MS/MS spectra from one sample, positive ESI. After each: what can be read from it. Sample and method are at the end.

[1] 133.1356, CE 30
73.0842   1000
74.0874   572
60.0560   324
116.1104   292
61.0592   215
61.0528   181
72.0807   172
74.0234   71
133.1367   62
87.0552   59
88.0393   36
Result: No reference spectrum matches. Formula: undetermined. The spectrum may be mixed. RT = 8.8 min

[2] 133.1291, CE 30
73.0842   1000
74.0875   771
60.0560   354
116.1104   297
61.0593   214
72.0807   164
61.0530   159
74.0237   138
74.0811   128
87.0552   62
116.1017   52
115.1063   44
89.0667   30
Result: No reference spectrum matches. Formula: undetermined. The spectrum may be mixed. RT = 8.8 min

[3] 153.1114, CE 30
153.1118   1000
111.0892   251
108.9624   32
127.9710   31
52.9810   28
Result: Ion formula probably C5H14N4Na+. Estimated probability 0.54. RT = 8.8 min.
Assigned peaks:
- 111.0892 C4H12N2Na+ (loss of CH2N2)
- 153.1118 precursor
Possible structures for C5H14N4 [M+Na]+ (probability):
- Agmatine, N=C(N)NCCCCN (30%)
- none of these (70%)

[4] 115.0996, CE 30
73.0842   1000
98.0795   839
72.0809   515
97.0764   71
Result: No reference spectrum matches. Formula: undetermined. By mass alone: 72.0809 C4H10N+. The spectrum may be mixed. RT = 8.9 min

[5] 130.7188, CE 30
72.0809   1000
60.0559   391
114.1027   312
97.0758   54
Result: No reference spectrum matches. Formula: undetermined. The spectrum may be mixed. RT = 8.9 min

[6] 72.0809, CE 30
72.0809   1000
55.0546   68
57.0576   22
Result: Ion formula C4H10N+; adduct and structure open. Possibly formed in the source. Estimated probability 1.00. RT = 8.9 min.
Assigned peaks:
- 55.0546 C4H7+ (loss of NH3)
- 72.0809 precursor

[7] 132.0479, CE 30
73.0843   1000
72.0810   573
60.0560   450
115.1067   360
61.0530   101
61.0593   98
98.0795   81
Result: Ion formula probably C5H10NOS+. Much of the strong signal is not assigned to this ion. The spectrum may be mixed. RT = 8.9 min

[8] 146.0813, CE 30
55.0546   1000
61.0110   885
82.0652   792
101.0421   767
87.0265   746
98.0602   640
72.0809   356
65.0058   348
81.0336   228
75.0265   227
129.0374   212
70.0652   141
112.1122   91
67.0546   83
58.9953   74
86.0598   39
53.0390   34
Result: Tentatively N-Isobutyrylglycine, CC(C)C(=O)NCC(=O)O or a related isomer (C6H11NO3, [M+H]+). The spectrum may be mixed. RT = 8.9 min

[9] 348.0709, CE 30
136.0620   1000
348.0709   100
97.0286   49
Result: Likely adenosine 5'-monophosphate, Nc1ncnc2c1ncn2C1OC(COP(=O)(O)O)C(O)C1O or a close isomer (C10H14N5O7P, [M+H]+). Estimated probability 0.80. RT = 8.9 min.
Assigned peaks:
- 97.0286 C5H5O2+
- 136.0620 C5H6N5+
- 348.0709 precursor
Possible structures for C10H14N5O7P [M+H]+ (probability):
- adenosine 5'-monophosphate, Nc1ncnc2c1ncn2C1OC(COP(=O)(O)O)C(O)C1O (48%)
- 2'-Adenylic acid, Nc1ncnc2c1ncn2C1OC(CO)C(O)C1OP(=O)(O)O (6%)
- 3'-AMP, Nc1ncnc2c1ncn2C1OC(CO)C(OP(=O)(O)O)C1O (4%)
- none of these (42%)

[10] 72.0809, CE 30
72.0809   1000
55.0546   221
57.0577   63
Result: Ion formula C4H10N+; adduct and structure open. Estimated probability 1.00. RT = 8.9 min.
Assigned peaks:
- 55.0546 C4H7+ (loss of NH3)
- 72.0809 precursor

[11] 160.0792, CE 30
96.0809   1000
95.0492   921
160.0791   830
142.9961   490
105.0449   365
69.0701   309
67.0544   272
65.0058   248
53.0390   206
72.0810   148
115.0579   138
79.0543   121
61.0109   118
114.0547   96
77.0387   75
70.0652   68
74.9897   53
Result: Tentatively 6-methylsulfinylhexanenitrile, C[S+]([O-])CCCCCC#N (C7H13NOS, [M+H]+). Estimated probability 0.52. RT = 8.9 min.
Assigned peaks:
- 53.0390 C4H5+
- 61.0109 C2H5S+ (loss of C5H9NO)
- 65.0058 CH5OS+ (loss of C6H9N)
- 67.0544 C5H7+ (loss of C2H7NOS)
- 69.0701 C5H9+ (loss of C2H5NOS)
- 70.0652 C4H8N+ (loss of C3H6OS)
- 72.0810 C4H10N+ (loss of C3H4OS)
- 74.9897 C2H3OS+ (loss of C5H11N)
- 77.0387 C6H5+ (loss of CH9NOS)
- 79.0543 C6H7+ (loss of CH7NOS)
- 95.0492 C6H7O+ (loss of CH7NS)
- 96.0809 C6H10N+ (loss of CH4OS)
- 115.0579 C6H11S+ (loss of CH3NO)
- 160.0791 precursor
Possible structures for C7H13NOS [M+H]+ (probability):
- 6-methylsulfinylhexanenitrile, C[S+]([O-])CCCCCC#N (52%)
- 6-(methylthio)hexanenitrile oxide, CSCCCCCC#[N+][O-] (7%)
- none of these (41%)

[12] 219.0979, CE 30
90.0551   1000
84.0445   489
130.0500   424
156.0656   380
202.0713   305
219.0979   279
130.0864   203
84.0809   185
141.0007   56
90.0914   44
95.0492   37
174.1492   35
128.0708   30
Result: Likely gamma-glutamyl-beta-alanine, NC(CCC(=O)NCCC(=O)O)C(=O)O (C8H14N2O5, [M+H]+). Class: Carboxylic acids and derivatives. Estimated probability 0.77. RT = 9.0 min.
Assigned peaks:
- 84.0445 C4H6NO+
- 84.0809 C5H10N+
- 90.0551 C3H8NO2+
- 90.0914 C4H12NO+
- 130.0500 C5H8NO3+ (loss of C3H7NO2)
- 130.0864 C6H12NO2+ (loss of C2H3NO3)
- 156.0656 C7H10NO3+ (loss of CH5NO2)
- 202.0713 C8H12NO5+ (loss of NH3)
- 219.0979 precursor
Possible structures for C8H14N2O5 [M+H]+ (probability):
- gamma-glutamyl-beta-alanine, NC(CCC(=O)NCCC(=O)O)C(=O)O (77%)
- CC(NC(=O)CCC(N)C(=O)O)C(=O)O (4%)
- none of these (19%)

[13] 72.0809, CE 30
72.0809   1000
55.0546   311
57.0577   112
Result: Ion formula C4H10N+; adduct and structure open. Possibly formed in the source. Estimated probability 1.00. RT = 9.0 min.
Assigned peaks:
- 55.0546 C4H7+ (loss of NH3)
- 72.0809 precursor

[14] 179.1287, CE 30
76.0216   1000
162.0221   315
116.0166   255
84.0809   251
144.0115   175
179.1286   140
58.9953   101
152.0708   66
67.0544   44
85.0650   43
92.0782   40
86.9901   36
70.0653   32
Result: Reads as multiply charged ion. This ion alone may not settle the call. Estimated probability 0.90. RT = 9.0 min

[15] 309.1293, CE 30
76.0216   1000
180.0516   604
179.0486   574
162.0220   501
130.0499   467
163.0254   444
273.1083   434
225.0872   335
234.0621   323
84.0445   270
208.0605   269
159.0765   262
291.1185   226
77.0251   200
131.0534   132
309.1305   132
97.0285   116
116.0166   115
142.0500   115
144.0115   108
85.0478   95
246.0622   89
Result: Ion formula C11H21N2O8+; adduct and structure open. The spectrum may be mixed. RT = 9.0 min

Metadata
Source: Arabidopsis thaliana
Acquired on: Thermo Q Exactive HF hybrid Orbitrap
Method: HILIC amide, positive mode
Material: plant tissue
Title: Arabidopsis Nit1 knockout metabolomics
